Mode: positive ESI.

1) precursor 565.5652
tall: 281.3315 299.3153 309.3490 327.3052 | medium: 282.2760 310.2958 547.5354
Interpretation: Composition C36H73N2O2+; not identified further. This scan alone may not settle the call. Retention 1371 s.

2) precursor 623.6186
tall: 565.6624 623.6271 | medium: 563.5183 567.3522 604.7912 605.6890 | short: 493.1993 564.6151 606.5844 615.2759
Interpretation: Likely inorganic or metal-containing ion. This scan alone may not settle the call. Estimated probability 0.78. Retention 1373 s.

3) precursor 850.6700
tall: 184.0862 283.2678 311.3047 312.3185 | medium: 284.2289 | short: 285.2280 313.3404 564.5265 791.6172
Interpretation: Best ion formula, uncertain: C50H93NO7P+. This scan alone may not settle the call. Retention 1373 s.

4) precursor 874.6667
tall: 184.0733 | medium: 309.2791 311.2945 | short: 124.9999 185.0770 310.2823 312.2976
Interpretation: Best ion formula, uncertain: C50H94NNaO7P+. This ion alone may not settle the call. Estimated probability 0.80. Retention 1375 s.
Peak assignments: 311.2945: C20H39O2+ | 309.2791: C20H37O2+

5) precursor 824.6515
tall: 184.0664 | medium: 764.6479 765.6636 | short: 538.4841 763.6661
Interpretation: Best ion formula, uncertain: C48H91NO7P+. This scan alone may not settle the call. Retention 1377 s.

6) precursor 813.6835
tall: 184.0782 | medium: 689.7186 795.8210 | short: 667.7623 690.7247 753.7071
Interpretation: Best ion formula, uncertain: C47H94N2O6P+. This scan alone may not settle the call. Some main peaks are unassigned, so the spectrum may be mixed. Retention 1378 s.

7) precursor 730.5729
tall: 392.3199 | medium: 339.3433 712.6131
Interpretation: Composition C41H81NO7P+; not identified further. This scan alone may not settle the call. Estimated probability 0.97. Retention 1381 s.

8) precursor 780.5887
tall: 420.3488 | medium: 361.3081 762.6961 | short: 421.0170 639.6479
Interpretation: Best ion formula, uncertain: C45H83NO7P+. This scan alone may not settle the call. Retention 1384 s.

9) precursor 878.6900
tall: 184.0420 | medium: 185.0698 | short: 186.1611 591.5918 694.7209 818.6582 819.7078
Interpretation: Best ion formula, uncertain: C52H95NO7P+. The selected precursor is its M+2 isotope peak. Retention 1386 s.

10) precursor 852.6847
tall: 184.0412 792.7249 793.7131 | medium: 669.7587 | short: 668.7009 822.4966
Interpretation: Best ion formula, uncertain: C50H95NO7P+. This scan alone may not settle the call. Some main peaks are unassigned, so the spectrum may be mixed. Retention 1398 s.

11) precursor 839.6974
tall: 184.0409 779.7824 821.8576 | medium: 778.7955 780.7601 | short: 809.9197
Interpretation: Best ion formula, uncertain: C49H96N2O6P+. This scan alone may not settle the call. Retention 1401 s.

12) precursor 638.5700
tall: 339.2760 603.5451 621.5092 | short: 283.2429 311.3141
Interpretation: Best ion formula, uncertain: C39H76NO5+. Some main peaks are unassigned, so the spectrum may be mixed. Retention 1402 s.

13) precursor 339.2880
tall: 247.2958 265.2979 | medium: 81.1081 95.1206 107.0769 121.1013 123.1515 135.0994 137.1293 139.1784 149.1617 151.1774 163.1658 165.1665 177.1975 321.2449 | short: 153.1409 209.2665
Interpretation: Composition C21H39O3+; not identified further. This scan alone may not settle the call. Retention 1404 s.

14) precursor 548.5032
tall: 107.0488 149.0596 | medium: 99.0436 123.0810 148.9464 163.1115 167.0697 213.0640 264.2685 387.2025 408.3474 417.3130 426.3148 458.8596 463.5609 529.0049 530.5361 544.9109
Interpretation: [M+NH4]+ of C35H62O3; probably Irganox 1076, CCCCCCCCCCCCCCCCCCOC(=O)CCc1cc(C(C)(C)C)c(O)c(C(C)(C)C)c1 or a near isomer. Estimated probability 0.75. Retention 1407 s.
Peak assignments: 408.3474: C25H46NO3+ | 264.2685: C18H34N+ | 167.0697: C9H11O3+ | 163.1115: C11H15O+ | 149.0596: C9H9O2+ | 123.0810: C8H11O+ | 107.0488: C7H7O+ | 99.0436: C5H7O2+
Candidates for C35H62O3 [M+NH4]+, with the chance of each: Irganox 1076, CCCCCCCCCCCCCCCCCCOC(=O)CCc1cc(C(C)(C)C)c(O)c(C(C)(C)C)c1: 0.38 | docosyl 3-(3-tert-butyl-4-hydroxyphenyl)propanoate, CCCCCCCCCCCCCCCCCCCCCCOC(=O)CCc1ccc(O)c(C(C)(C)C)c1: 0.13 | hexacosyl 3-(4-hydroxyphenyl)propanoate, CCCCCCCCCCCCCCCCCCCCCCCCCCOC(=O)CCc1ccc(O)cc1: 0.07 | CCCCCCCCCCCCCCC(CCC)OC(=O)CCc1cc(C(C)(C)C)c(O)c(C(C)(C)C)c1: 0.04 | CCCCCCCCCCCC(CCCCCC)OC(=O)CCc1cc(C(C)(C)C)c(O)c(C(C)(C)C)c1: 0.04 | something else: 0.34

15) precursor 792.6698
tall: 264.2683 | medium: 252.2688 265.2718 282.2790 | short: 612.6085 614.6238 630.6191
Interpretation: Likely the lipid HexCer 42:2;O2 (C48H91NO8, [M+H-H2O]+). Estimated probability 0.82. Retention 1409 s.
Peak assignments: 614.6238: C42H80NO+ | 282.2790: C18H36NO+ | 264.2683: C18H34N+ | 252.2688: C17H34N+

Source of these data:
Species: Homo sapiens
Mass spectrometer: LTQ Velos ETD
Material: blood plasma
Method: LC-MS/MS lipidomics, positive mode
Title: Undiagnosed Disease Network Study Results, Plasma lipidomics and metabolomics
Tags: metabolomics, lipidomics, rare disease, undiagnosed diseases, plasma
